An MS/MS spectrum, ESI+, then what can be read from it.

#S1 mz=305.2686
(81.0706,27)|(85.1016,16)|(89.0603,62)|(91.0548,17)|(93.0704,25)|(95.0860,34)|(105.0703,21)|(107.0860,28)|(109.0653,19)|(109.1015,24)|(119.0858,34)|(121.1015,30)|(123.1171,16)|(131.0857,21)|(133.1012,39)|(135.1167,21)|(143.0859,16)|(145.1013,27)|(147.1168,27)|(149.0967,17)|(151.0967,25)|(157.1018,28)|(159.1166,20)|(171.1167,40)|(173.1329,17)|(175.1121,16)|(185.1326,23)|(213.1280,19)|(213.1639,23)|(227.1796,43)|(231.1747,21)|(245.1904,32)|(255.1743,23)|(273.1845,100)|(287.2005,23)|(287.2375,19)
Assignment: C17H37O4+; most likely C17H36O4 as [M+H]+. No structure assigned. Observed at 10.7 min.

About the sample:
Source given for the study: environmental samples
MS platform: Q Exactive
Material: seawater dissolved organic matter
Setting: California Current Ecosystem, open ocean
Extract: solid-phase extraction, PPL cartridge
Project: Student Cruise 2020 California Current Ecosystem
